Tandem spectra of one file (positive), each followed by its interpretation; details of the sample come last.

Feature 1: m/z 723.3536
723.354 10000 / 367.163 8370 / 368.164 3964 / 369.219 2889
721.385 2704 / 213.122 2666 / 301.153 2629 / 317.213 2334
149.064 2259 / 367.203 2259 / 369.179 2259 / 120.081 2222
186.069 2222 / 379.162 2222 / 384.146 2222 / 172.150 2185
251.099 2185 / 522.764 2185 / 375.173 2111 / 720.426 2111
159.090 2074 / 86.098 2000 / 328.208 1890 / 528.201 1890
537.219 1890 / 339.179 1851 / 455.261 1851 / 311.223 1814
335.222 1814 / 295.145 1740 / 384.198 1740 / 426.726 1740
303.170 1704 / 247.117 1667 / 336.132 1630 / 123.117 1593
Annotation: Low-mass fragments fit 123.117 C9H15+, 120.081 C8H10N+. It comes off at 3.8 min.

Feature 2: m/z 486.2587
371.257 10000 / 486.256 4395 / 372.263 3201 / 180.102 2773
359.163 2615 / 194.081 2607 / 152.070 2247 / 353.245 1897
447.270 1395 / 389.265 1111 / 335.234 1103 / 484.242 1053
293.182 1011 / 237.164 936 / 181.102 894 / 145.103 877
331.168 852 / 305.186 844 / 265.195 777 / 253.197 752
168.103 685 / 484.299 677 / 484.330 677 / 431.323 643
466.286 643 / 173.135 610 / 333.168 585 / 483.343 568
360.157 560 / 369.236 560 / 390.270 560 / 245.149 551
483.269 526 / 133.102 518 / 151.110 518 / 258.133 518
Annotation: Low-mass fragments fit 168.103 C9H14NO2+, 133.102 C10H13+. It comes off at 4.5 min.

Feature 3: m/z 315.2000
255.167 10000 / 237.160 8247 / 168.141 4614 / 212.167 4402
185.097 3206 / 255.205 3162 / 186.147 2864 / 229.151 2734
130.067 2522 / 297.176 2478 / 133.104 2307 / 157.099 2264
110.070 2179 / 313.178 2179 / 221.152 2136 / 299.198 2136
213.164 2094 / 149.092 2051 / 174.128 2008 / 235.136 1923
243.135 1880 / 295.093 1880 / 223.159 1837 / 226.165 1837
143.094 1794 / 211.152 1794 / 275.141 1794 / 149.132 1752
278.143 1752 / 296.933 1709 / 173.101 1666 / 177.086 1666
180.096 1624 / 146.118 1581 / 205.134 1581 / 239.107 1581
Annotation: Low-mass fragments fit 149.132 C11H17+, 149.092 C5H13N2O3+. It comes off at 3.3 min.

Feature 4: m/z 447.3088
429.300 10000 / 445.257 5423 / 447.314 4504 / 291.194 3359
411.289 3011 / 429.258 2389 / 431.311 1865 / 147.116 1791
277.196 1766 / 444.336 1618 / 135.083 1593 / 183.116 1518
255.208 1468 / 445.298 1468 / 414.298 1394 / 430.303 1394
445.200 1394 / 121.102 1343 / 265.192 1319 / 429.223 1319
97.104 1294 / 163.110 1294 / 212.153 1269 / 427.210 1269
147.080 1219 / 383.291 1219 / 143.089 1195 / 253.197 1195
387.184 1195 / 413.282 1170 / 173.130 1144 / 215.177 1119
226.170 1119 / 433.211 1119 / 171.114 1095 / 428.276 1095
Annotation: Tentative composition C27H43O5+. It comes off at 4.5 min.

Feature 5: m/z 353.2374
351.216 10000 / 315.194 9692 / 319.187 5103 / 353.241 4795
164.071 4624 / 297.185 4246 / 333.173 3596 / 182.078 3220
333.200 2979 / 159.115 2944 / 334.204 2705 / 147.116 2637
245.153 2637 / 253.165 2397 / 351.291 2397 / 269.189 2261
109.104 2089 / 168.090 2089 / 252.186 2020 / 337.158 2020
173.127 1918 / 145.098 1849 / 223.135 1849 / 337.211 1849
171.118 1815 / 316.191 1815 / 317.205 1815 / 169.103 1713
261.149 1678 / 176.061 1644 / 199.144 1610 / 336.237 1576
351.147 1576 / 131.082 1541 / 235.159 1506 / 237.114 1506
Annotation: Low-mass fragments fit 147.116 C11H15+. It comes off at 3.7 min.

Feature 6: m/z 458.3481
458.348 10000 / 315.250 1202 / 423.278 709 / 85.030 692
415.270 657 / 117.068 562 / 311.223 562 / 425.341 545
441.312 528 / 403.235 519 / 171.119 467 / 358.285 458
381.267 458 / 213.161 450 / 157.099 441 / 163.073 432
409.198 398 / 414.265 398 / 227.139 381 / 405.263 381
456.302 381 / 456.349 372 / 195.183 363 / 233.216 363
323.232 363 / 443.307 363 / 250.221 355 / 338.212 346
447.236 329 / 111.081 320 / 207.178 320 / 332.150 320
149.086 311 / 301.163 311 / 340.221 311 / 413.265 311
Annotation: Tentative composition C25H48NO6+. This scan alone may not settle the call. It comes off at 6.3 min.

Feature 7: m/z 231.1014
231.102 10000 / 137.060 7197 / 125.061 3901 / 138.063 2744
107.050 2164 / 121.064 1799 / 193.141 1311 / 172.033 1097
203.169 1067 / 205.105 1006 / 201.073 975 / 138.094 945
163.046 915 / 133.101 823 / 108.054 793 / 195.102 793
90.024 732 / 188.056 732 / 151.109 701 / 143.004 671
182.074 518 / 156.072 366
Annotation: Fragments: 137.060 C8H9O2+, 133.101 C10H13+. Tentatively Dihydroresveratrol, Oc1ccc(CCc2cc(O)cc(O)c2)cc1 or a related isomer (C14H14O3, [M+H]+). It comes off at 3.5 min.

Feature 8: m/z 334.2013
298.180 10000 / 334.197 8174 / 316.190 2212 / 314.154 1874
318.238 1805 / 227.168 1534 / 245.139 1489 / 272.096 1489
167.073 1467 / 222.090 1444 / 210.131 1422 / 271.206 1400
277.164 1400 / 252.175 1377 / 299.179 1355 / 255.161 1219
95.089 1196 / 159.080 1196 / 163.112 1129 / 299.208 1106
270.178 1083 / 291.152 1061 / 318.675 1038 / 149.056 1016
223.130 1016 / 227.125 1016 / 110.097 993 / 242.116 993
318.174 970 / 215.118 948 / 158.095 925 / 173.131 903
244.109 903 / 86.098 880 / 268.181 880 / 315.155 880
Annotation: Formula candidates: C19H28NO4+ (score 0.85, explains 54%). If right, neutral C19H27NO4, [M+H]+. Precursor loses 2 H2O to 298.180. Low-mass fragments fit 110.097 C7H12N+. It comes off at 3.0 min.

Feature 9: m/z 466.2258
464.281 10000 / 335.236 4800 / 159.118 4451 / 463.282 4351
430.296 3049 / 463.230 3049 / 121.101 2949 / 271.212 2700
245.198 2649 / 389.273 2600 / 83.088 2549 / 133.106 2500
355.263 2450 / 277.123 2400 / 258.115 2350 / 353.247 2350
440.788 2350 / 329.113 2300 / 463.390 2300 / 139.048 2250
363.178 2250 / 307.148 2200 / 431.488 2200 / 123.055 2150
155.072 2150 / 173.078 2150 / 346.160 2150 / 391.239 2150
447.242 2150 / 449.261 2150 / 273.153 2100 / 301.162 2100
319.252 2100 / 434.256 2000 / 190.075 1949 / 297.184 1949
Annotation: Low-mass fragments fit 159.118 C12H15+, 121.101 C9H13+. It comes off at 4.5 min.

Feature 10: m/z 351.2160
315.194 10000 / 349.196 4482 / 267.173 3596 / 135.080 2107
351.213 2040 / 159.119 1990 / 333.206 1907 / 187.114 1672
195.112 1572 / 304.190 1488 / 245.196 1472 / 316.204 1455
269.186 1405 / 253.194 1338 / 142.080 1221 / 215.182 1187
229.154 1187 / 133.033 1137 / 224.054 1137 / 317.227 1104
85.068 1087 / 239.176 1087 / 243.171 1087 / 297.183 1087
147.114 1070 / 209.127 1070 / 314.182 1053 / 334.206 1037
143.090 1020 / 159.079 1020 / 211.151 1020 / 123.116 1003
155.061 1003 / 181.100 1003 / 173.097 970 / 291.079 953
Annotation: Ion formula C20H31O5+; adduct and structure open. It comes off at 3.2 min.

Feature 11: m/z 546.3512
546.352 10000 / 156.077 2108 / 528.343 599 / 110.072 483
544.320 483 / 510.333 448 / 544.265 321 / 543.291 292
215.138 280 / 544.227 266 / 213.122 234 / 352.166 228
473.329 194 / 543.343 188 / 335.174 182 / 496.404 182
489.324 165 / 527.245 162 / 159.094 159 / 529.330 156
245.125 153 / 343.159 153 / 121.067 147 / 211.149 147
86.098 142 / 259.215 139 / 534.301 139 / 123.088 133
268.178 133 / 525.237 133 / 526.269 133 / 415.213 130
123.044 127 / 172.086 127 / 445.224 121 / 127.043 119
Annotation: Tentative composition C30H48N3O6+. Likely class: Steroids and steroid derivatives. It comes off at 3.7 min.

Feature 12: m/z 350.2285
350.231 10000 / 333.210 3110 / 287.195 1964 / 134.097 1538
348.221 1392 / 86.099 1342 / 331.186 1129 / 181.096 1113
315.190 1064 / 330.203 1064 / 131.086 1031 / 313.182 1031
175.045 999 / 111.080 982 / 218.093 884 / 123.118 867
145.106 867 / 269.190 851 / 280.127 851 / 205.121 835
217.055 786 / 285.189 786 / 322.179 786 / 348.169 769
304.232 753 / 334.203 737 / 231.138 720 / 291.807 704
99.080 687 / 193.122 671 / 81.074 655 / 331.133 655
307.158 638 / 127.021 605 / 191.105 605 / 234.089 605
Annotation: Low-mass fragments fit 134.097 C9H12N+, 131.086 C10H11+, 123.118 C9H15+. It comes off at 3.1 min.

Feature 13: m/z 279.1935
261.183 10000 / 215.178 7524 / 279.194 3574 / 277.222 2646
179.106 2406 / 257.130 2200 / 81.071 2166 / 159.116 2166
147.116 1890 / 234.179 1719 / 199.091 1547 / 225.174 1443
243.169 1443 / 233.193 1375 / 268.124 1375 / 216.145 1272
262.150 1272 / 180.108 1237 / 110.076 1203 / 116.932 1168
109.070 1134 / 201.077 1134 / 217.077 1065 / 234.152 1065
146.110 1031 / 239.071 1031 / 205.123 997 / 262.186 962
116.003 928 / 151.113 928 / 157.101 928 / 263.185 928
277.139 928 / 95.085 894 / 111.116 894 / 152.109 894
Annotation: Ion formula C17H27O3+; adduct and structure open. This scan alone may not settle the call. It comes off at 3.9 min.

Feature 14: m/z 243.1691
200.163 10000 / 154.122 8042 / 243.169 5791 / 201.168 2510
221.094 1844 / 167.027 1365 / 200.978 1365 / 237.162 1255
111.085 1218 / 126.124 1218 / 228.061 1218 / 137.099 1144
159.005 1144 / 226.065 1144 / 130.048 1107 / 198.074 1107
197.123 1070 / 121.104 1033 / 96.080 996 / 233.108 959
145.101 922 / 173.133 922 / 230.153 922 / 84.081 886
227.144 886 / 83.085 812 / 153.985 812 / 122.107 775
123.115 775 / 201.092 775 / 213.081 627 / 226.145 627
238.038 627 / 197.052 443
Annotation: Precursor loses HNCO to 200.163. Low-mass fragments fit 84.081 C5H10N+, 83.085 C6H11+. It comes off at 3.8 min.

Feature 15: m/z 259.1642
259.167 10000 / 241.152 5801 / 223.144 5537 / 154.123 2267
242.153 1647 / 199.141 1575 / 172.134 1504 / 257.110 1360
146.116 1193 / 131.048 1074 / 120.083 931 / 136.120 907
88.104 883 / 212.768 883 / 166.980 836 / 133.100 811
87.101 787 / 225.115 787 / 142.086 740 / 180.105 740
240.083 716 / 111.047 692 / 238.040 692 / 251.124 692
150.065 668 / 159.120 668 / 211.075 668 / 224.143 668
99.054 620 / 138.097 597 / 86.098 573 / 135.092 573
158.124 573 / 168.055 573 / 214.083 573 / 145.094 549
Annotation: Peaks explained: 223.144 C12H19N2O2+, 172.134 C9H18NO2+, 154.123 C9H16NO+. Tentative composition C12H23N2O4+. It comes off at 2.9 min.

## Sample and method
Source: Mus musculus
Mass spectrometer: maXis
Sample: strain: FVB; method: reverse phase C18, ESI positive, maXis Impact HD; antibiotics: none; health: NASH driven HCC, TGFbrko; treatment: high-fat diet; material: feces; time: 5 months; extract: ethanol-water (9:1)
Dataset: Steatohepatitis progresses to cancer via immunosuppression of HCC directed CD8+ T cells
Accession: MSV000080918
